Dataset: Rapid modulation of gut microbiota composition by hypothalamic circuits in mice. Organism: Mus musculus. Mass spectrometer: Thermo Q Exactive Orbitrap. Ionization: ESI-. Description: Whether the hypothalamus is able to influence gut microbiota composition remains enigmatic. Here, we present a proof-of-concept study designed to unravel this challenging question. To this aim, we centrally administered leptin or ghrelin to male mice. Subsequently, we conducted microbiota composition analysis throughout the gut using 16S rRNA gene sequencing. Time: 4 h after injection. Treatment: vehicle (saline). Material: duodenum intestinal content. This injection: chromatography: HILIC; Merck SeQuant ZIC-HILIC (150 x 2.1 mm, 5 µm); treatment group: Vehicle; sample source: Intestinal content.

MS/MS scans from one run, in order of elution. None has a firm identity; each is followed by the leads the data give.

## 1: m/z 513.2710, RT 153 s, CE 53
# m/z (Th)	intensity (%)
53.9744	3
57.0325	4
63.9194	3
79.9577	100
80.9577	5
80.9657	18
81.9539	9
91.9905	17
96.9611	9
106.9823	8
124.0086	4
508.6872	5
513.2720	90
Ion C26H42NO7S-, likely [M-H]- of C26H43NO7S; structure open. Likely class: Steroids and steroid derivatives. The selected precursor is its M+1 isotope peak. Estimated probability 0.81.

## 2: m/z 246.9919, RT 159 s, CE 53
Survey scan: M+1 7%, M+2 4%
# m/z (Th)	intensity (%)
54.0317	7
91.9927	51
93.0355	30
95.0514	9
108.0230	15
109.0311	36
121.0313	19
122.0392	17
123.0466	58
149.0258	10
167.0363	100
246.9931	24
Tentative composition C8H7O7S-. This spectrum alone may not be enough to confirm it.

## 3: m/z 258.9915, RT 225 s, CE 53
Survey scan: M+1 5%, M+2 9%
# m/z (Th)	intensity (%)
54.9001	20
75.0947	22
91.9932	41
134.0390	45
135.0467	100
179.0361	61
The ion is C9H7O7S-. A better scan would help confirm this. Some main peaks are unassigned, so the spectrum may be mixed.

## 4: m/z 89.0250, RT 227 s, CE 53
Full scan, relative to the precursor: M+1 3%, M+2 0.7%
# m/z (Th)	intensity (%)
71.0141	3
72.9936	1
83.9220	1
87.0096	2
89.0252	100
Ion C3H5O3-, likely [M-H]- of C3H6O3; structure open. Estimated probability 0.84.
Ranked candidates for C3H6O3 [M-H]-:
- Lactic acid, CC(O)C(=O)O, p=0.24
- 1,1-dihydroxypropan-2-one, CC(=O)C(O)O, p=0.08
- Dihydroxyacetone, O=C(CO)CO, p=0.06
- prop-2-ene-1,1,2-triol, C=C(O)C(O)O, p=0.05
- 3,3-dihydroxypropanal, O=CCC(O)O, p=0.04
- not listed, p=0.53
Annotated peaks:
- m/z 71.0141 C3H3O2- (H2O lost)
- m/z 72.9936 C2HO3- (CH4 lost)
- m/z 89.0252 C3H5O3- precursor

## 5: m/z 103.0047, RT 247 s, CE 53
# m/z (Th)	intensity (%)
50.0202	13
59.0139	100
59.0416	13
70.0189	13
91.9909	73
Losses from the precursor: CO2 to 59.0139. Low-mass fragments fit 59.0139 C2H3O2-.

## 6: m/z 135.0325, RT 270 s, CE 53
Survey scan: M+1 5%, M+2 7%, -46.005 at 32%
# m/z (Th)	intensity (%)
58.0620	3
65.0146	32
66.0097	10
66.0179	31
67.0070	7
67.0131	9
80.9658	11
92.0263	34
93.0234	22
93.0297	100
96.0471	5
Tentative composition C5H3N4O-. Some main peaks are unassigned, so the spectrum may be mixed.

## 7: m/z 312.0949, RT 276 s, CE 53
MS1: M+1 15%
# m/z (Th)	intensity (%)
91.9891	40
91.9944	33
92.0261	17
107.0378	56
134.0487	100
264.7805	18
Tentatively Adenosine, Nc1ncnc2c1ncn2C1OC(CO)C(O)C1O (C10H13N5O4, [M+HCOO]-). Estimated probability 0.66.
Ranked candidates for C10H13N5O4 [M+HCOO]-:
- Adenosine, Nc1ncnc2c1ncn2C1OC(CO)C(O)C1O, p=0.66
- not listed, p=0.34
Annotated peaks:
- m/z 92.0261 C4H2N3-
- m/z 107.0378 C6H5NO-•
- m/z 134.0487 C7H6N2O-•

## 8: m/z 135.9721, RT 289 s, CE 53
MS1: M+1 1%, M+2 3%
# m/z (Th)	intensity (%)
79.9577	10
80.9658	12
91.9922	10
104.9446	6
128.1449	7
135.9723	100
Reads as inorganic or metal-containing ion. Estimated probability 0.65.

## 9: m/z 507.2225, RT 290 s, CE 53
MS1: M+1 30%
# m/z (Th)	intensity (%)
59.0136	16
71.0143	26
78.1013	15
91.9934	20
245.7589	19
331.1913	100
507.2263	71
Losses from the precursor: C6H8O6 to 331.1913. Low-mass fragments fit 71.0143 C3H3O2-, 59.0136 C2H3O2-.

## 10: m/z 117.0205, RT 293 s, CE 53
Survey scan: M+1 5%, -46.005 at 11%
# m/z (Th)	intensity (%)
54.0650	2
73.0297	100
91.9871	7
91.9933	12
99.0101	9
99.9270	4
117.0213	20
Losses from the precursor: CO2 to 73.0297. Low-mass fragments fit 73.0297 C3H5O2-.

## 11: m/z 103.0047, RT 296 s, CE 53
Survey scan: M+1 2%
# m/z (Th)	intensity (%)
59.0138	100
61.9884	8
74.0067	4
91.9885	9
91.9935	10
Losses from the precursor: CO2 to 59.0138. Low-mass fragments fit 59.0138 C2H3O2-.

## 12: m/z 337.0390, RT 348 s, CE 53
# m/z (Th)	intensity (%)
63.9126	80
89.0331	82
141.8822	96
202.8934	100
Reads as inorganic or metal-containing ion. Estimated probability 0.65.

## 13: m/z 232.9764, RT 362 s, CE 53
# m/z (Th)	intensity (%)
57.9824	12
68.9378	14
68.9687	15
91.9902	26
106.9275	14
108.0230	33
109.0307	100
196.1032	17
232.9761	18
The ion is C7H5O7S-. A better scan would help confirm this.

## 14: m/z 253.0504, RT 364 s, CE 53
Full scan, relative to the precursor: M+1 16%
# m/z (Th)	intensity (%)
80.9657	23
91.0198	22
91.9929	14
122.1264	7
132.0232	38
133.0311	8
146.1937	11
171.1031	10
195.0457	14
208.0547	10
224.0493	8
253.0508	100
The ion is C15H9O4-.

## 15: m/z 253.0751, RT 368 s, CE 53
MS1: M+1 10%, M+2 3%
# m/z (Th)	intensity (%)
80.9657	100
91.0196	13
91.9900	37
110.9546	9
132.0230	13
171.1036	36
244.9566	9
Tentative composition C9H17O6S-. Estimated probability 0.71.
Annotated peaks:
- m/z 80.9657 HO3S-
- m/z 171.1036 C9H15O3- (H2O3S lost)

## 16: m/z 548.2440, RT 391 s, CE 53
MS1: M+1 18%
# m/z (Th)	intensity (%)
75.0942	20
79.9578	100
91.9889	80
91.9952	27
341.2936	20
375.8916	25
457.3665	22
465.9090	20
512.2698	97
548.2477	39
Tentative composition C26H43ClNO7S-. This ion alone may not settle the call. Estimated probability 0.68.
Annotated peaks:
- m/z 512.2698 C26H42NO7S- (HCl lost)
- m/z 548.2477 C26H43ClNO7S- precursor

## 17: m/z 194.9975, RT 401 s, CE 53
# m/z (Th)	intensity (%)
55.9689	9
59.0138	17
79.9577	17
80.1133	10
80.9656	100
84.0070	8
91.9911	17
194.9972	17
Ion C5H7O6S-, likely [M-H]- of C5H8O6S; structure open. Estimated probability 0.74. The spectrum may be mixed.
Annotated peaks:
- m/z 59.0138 C2H3O2-
- m/z 80.9656 HO3S-
- m/z 194.9972 C5H7O6S- precursor

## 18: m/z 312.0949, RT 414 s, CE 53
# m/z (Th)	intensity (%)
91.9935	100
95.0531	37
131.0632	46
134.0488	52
Tentative composition C11H14N5O6-. Some main peaks are unassigned, so the spectrum may be mixed.

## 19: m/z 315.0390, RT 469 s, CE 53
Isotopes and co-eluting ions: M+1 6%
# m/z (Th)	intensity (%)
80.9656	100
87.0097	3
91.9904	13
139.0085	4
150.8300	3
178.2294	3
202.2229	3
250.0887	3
Candidate ion formulas, none certain: C9H15O10S-, score 0.08.
